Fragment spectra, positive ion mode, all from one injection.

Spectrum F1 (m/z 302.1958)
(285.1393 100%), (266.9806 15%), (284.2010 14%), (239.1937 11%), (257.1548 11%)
Tentative composition C15H28NO5+. A better scan would help confirm this. Much of the strong signal is not assigned to this ion. Observed at 3.0 min.

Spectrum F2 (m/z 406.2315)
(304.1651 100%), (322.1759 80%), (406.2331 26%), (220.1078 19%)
Candidate ion formulas, none certain: C19H33N3NaO5+, score 0.15. Observed at 3.0 min.

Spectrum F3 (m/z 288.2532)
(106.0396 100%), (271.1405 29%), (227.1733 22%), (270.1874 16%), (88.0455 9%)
Tentative composition C16H34NO3+. A better scan would help confirm this. Much of the strong signal is not assigned to this ion. Observed at 3.0 min.

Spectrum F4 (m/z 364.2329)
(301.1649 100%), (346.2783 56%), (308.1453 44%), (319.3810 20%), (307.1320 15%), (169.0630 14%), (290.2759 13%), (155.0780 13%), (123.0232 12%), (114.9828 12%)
The ion is C17H34NO7+. A better scan would help confirm this. Much of the strong signal is not assigned to this ion. Observed at 3.1 min.

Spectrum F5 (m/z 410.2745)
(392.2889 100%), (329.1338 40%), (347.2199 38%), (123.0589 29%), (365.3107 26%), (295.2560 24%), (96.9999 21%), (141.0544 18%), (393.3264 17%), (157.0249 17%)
Tentative composition C19H40NO8+. A better scan would help confirm this. Much of the strong signal is not assigned to this ion. Observed at 3.2 min.

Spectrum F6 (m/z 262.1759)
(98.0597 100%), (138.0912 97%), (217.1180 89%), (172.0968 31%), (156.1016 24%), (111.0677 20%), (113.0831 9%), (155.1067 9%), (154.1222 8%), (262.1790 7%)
Candidate ion formulas, none certain: C11H24N3O4+, score 0.43. Mass differences fit C2H7N to 217.1180. Low-mass fragments fit 172.0968 C8H14NO3+, 156.1016 C8H14NO2+, 155.1067 C9H15O2+, 138.0912 C8H12NO+, 98.0597 C5H8NO+. Observed at 3.2 min.

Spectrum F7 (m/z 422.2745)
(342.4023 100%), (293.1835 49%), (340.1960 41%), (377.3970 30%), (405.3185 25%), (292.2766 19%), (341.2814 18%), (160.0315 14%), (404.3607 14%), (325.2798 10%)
The ion is C20H40NO8+. A better scan would help confirm this. Much of the strong signal is not assigned to this ion. Observed at 3.3 min.

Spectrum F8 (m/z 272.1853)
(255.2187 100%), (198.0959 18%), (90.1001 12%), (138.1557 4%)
Tentative composition C14H26NO4+. A better scan would help confirm this. Much of the strong signal is not assigned to this ion. Observed at 3.3 min.

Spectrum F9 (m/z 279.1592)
(149.0231 100%) (C8H5O3+), (248.9735 19%), (235.0462 10%), (273.9824 9%), (143.0487 8%) (C10H7O+), (137.9828 7%)
Ion C16H23O4+, likely [M+H]+ of C16H22O4; structure open. Likely class: Benzene and substituted derivatives. Estimated probability 0.89. Observed at 3.5 min.
Ranked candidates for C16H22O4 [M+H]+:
Dibutyl phthalate, CCCCOC(=O)c1ccccc1C(=O)OCCCC 0.23
Diisobutyl phthalate, CC(C)COC(=O)c1ccccc1C(=O)OCC(C)C 0.06
Octyl hydrogen phthalate, CCCCCCCCOC(=O)c1ccccc1C(=O)O 0.06
other 0.65

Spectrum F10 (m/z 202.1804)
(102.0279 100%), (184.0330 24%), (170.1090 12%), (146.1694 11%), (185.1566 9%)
Tentative composition C11H24NO2+. Much of the strong signal is not assigned to this ion. Observed at 3.7 min.

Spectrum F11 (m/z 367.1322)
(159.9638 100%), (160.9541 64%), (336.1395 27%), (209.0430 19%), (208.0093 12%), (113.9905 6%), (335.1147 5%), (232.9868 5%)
The ion is C17H23N2O5S+. A better scan would help confirm this. Much of the strong signal is not assigned to this ion. Observed at 3.8 min.

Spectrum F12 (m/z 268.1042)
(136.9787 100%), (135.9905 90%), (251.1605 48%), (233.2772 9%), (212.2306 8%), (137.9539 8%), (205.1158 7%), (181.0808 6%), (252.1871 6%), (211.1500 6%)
The ion is C10H14N5O4+. A better scan would help confirm this. Much of the strong signal is not assigned to this ion. Observed at 3.8 min.

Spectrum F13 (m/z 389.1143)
(311.1353 100%) (C16H20N2NaO3+ loss of CH2O2S), (372.2527 33%), (371.2271 13%), (230.0840 6%) (C10H16NO3S+)
Tentatively COC(=O)C(NC(=O)Cc1ccccc1)C1NC(C(=O)O)C(C)(C)S1 (C17H22N2O5S, [M+Na]+). This ion alone may not settle the call. Estimated probability 0.62. Observed at 3.8 min.

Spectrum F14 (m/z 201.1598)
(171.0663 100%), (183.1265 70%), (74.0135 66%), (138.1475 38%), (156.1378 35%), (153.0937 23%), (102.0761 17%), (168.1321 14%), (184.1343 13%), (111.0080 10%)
Tentative composition C10H21N2O2+. Much of the strong signal is not assigned to this ion. Observed at 3.9 min.

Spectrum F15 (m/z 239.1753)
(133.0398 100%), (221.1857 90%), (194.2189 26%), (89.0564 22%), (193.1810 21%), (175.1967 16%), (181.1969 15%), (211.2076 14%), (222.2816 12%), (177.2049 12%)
Tentative composition C13H23N2O2+. A better scan would help confirm this. Much of the strong signal is not assigned to this ion. Observed at 3.9 min.

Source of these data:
Sample origin: Homo sapiens
MS platform: LTQ Orbitrap Velos
Study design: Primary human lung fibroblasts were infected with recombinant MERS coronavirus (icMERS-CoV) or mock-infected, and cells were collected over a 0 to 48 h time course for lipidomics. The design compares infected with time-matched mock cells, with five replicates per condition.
This injection: method: lipidomics LC-MS/MS, positive mode, HSS T3, LTQ Orbitrap Velos; treatment: mock infection (no virus); time: 24 h; material: primary lung fibroblasts
Dataset: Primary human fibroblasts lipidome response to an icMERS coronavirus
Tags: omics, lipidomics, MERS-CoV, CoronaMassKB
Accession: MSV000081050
